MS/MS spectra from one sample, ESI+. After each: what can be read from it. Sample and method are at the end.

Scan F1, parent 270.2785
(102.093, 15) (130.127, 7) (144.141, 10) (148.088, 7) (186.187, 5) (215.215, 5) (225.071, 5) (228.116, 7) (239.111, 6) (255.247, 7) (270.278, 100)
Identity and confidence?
Best ion formula, uncertain: C17H36NO+. Retention time: 7.4 min.

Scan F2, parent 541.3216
(130.066, 3) (137.047, 3) (137.081, 3) (144.085, 2) (153.090, 3) (190.957, 2) (197.118, 8) [C11H17O3+] (214.098, 2) (215.127, 100) [C11H19O4+] (216.131, 14) (239.151, 3) (240.075, 2) (256.943, 2) (259.155, 12) [C13H23O5+] (260.167, 4) (275.022, 2) (290.112, 2) (303.183, 3) (323.124, 2) (354.156, 2) (395.974, 3) (477.238, 3)
Annotation?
Best ion formula, uncertain: C25H49O12+. This ion alone may not settle the call. Retention time: 4.1 min.

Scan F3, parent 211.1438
(98.058, 10) (110.055, 4) (112.024, 4) (114.091, 48) [C6H12NO+] (126.088, 4) (127.091, 7) (130.063, 4) (138.127, 61) [C9H16N+] (139.130, 7) (140.049, 14) (153.066, 4) (154.074, 64) (155.075, 5) (155.155, 7) [C9H19N2+] (166.123, 24) [C10H16NO+] (167.060, 100) (168.075, 4) (169.079, 4) (183.150, 33) [C10H19N2O+] (185.072, 51) (194.119, 18) [C11H16NO2+] (211.143, 82) [precursor]
What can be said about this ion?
Best ion formula, uncertain: C11H19N2O2+. Retention time: 2.8 min.

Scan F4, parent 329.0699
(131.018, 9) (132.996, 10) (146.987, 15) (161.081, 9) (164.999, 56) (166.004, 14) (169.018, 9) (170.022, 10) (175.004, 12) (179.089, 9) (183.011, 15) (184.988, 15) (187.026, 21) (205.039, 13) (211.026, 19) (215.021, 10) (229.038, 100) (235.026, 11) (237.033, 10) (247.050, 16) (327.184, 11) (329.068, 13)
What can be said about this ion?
Candidate ion formulas, none certain: C15H13N4O3S+, score 0.47. Losses from the precursor: C6H10O4 to 183.011. Retention time: 3.1 min.

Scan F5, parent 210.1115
(119.048, 81) [C8H7O+] (123.082, 7) (125.073, 15) (133.078, 8) (136.050, 16) (138.128, 12) [C9H16N+] (141.069, 7) (144.090, 9) (145.098, 9) (145.975, 9) (151.076, 100) [C9H11O2+] (152.066, 8) (163.122, 12) (164.108, 8) [C10H14NO+] (169.072, 13) (170.085, 8) (174.983, 11) (178.999, 8) (180.146, 7) (193.077, 45) (194.081, 20) (197.082, 8)
Which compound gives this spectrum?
Ion C11H16NO3+, likely [M+H]+ of C11H15NO3; structure open. Retention time: 2.4 min.

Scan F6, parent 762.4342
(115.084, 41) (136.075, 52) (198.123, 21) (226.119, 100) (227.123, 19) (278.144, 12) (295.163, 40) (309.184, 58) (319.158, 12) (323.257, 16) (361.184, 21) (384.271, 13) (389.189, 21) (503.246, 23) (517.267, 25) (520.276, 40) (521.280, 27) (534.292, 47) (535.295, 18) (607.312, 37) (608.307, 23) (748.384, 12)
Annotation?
No confident match or formula. Retention time: 5.6 min.

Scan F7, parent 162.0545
(106.062, 2) (116.001, 3) (116.049, 100) [C8H6N+] (117.056, 71) (118.064, 69) [C8H8N+] (119.067, 7) (134.060, 37) [C8H8NO+] (135.062, 3) (144.044, 62) [C9H6NO+] (145.047, 6) (162.055, 6) [precursor]
What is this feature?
Likely 2,4-Quinolinediol, Oc1cc(O)c2ccccc2n1 (C9H7NO2, [M+H]+). Retention time: 3.1 min.
Ranked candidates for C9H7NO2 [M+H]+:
2,4-Quinolinediol, Oc1cc(O)c2ccccc2n1, p=0.76
something else, p=0.24

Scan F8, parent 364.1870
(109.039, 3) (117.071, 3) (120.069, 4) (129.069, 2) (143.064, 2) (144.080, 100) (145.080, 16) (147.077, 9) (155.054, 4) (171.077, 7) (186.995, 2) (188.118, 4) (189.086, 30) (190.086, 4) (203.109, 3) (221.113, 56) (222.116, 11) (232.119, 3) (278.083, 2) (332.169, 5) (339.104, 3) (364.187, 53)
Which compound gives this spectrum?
Candidate ion formulas, none certain: C18H26N3O5+, score 0.15. Retention time: 2.8 min.

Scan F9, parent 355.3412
(114.102, 52) [C5H12N3+] (123.116, 24) [C9H15+] (125.131, 12) (159.109, 12) (161.133, 12) [C12H17+] (171.010, 15) (172.019, 10) (175.029, 10) (196.899, 13) (206.075, 10) (218.879, 11) (241.031, 11) (242.237, 10) (259.104, 10) (259.161, 9) (264.237, 13) (277.090, 19) (295.308, 29) [C19H39N2+] (296.295, 100) [C19H38NO+] (297.292, 14) (338.312, 19) (355.340, 47) [precursor]
What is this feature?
Best ion formula, uncertain: C20H43N4O+. Retention time: 5.8 min.

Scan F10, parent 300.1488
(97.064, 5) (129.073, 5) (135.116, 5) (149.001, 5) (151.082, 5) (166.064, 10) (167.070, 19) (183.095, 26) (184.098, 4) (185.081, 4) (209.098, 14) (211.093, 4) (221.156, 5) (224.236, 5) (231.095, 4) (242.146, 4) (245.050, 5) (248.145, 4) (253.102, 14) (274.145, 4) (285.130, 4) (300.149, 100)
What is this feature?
Low-mass fragments fit 135.116 C10H15+. Retention time: 4.3 min.

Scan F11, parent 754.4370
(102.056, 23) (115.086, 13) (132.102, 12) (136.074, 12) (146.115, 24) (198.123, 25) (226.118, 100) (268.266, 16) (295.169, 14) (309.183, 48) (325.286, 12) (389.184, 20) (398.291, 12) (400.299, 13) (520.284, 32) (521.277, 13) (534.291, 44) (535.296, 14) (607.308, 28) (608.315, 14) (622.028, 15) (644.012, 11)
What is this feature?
Low-mass fragments fit 132.102 C6H14NO2+, 115.086 C5H11N2O+. Retention time: 5.9 min.

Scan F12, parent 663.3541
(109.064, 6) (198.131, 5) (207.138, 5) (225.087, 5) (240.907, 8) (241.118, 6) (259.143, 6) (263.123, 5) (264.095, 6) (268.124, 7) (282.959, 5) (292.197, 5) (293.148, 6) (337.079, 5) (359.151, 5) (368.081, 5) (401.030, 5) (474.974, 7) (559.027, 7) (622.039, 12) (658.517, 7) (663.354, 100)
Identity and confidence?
Ion formula C30H56NaO14+; adduct and structure open. This ion alone may not settle the call. Retention time: 5.7 min.

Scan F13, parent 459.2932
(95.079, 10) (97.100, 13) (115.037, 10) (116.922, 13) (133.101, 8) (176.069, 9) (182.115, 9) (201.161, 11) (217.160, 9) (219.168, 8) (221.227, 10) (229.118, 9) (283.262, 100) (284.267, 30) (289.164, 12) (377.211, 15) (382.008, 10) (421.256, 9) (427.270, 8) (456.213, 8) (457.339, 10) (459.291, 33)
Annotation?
Losses from the precursor: C6H8O6 to 283.262. Low-mass fragments fit 133.101 C10H13+, 97.100 C7H13+. Retention time: 7.5 min.

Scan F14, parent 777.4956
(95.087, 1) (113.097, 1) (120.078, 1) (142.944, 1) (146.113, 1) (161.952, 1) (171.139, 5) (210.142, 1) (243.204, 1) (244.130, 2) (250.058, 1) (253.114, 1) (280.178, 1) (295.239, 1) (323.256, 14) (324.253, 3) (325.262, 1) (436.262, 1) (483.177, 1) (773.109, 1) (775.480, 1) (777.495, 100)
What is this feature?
Low-mass fragments fit 113.097 C7H13O+, 95.087 C7H11+. Retention time: 5.2 min.

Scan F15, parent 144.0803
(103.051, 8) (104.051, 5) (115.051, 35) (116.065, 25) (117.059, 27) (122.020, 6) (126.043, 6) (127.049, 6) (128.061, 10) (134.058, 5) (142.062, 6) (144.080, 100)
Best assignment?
Ion formula C10H10N+; adduct and structure open. This scan alone may not settle the call. Retention time: 3.4 min.

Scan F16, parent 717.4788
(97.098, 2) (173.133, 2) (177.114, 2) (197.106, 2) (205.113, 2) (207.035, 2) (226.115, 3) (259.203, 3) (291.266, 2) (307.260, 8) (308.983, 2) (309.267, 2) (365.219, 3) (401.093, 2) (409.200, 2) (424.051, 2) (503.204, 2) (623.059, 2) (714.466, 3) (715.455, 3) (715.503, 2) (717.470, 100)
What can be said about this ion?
Low-mass fragments fit 173.133 C13H17+. Retention time: 6.3 min.

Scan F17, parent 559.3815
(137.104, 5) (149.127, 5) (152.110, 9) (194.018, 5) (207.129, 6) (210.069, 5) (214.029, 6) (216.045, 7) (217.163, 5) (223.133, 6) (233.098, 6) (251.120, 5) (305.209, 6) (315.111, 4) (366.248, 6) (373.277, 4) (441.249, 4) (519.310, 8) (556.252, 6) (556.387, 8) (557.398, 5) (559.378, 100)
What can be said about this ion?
Ion formula C28H56NaO9+; adduct and structure open. This ion alone may not settle the call. Retention time: 7.1 min.

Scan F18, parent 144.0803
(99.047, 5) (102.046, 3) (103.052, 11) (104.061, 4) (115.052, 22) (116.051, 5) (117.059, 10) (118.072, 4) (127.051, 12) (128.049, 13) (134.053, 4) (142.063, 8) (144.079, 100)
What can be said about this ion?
Ion formula C10H10N+; adduct and structure open. This scan alone may not settle the call. Retention time: 2.3 min.

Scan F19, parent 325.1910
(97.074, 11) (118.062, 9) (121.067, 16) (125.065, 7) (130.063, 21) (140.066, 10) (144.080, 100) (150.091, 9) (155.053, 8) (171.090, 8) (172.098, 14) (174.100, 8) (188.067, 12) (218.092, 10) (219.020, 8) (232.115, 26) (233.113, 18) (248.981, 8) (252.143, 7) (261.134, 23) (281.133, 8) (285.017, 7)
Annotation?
Best ion formula, uncertain: C20H25N2O2+. Retention time: 4.0 min.

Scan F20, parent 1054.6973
(102.054, 6) [C4H8NO2+] (185.161, 8) (199.179, 24) [C11H23N2O+] (201.122, 21) [C9H17N2O3+] (213.161, 11) [C11H21N2O2+] (215.103, 10) (227.176, 49) [C12H23N2O2+] (228.178, 6) (229.114, 11) [C5H17N4O6+] (240.234, 14) (245.185, 8) [C12H25N2O3+] (328.188, 20) (342.261, 22) (360.207, 6) (370.259, 100) (371.258, 22) (441.271, 25) (483.341, 32) (484.336, 11) (572.348, 5) (596.428, 11) (685.430, 9)
Annotation?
Tentatively CCC(C)CCCCCCCCC(O)CC(=O)NC(CCC(=O)O)C(=O)NC(CC(C)C)C(=O)NC(CC(C)C)C(=O)NC(C(=O)NC(CC(=O)O)C(=O)NC(CC(C)C)C(=O)NC(CC(C)C)C(=O)O)C(C)C or a related isomer (C53H95N7O14, [M+H]+). Retention time: 7.1 min.
Ranked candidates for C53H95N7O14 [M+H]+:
Gageostatin B, CCC(C)CC(C)CCCCCC(O)CC(=O)NC(CCC(=O)O)C(=O)NC(CC(C)C)C(=O)NC(CC(C)C)C(=O)NC(C(=O)NC(CC(=O)O)C(=O)NC(CC(C)C)C(=O)NC(CC(C)C)C(=O)O)C(C)C, p=0.10
CCC(C)CCCCCCCCC(O)CC(=O)NC(CCC(=O)O)C(=O)NC(CC(C)C)C(=O)NC(CC(C)C)C(=O)NC(C(=O)NC(CC(=O)O)C(=O)NC(CC(C)C)C(=O)NC(CC(C)C)C(=O)O)C(C)C, p=0.09
CC(C)CCCCCCCCCC(O)CC(=O)NC(CCC(=O)O)C(=O)NC(CC(C)C)C(=O)NC(CC(C)C)C(=O)NC(C(=O)NC(CC(=O)O)C(=O)NC(CC(C)C)C(=O)NC(CC(C)C)C(=O)O)C(C)C, p=0.08
something else, p=0.73

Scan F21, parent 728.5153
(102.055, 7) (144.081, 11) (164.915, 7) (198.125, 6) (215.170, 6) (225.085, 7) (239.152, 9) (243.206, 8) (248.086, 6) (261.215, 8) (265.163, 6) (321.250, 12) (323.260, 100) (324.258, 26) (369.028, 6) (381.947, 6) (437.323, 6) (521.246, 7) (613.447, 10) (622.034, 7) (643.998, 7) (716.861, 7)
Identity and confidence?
Low-mass fragments fit 144.081 C10H10N+, 102.055 C4H8NO2+. Retention time: 5.6 min.

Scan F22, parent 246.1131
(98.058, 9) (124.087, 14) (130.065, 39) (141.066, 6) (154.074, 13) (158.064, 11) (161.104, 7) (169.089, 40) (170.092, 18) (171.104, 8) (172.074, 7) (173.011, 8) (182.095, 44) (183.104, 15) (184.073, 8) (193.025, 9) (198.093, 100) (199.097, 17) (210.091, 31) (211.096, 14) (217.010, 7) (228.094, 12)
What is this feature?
Losses from the precursor: 2 H2O to 210.091, CH2O2 + H2O to 182.095. Low-mass fragments fit 130.065 C9H8N+. Often a marker: 130.065 (indole methylene); isomers are possible. Retention time: 1.8 min.

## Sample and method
Sample origin: Actinomycetes
Preparation in this study: Actinomycete culture extracts (ethyl acetate, DCM/MeOH and other fractions); UltiMate 3000 UPLC with Bruker Maxis Q-TOF, ESI.
Title: T ISH SEVEN STRAIN MODELLING
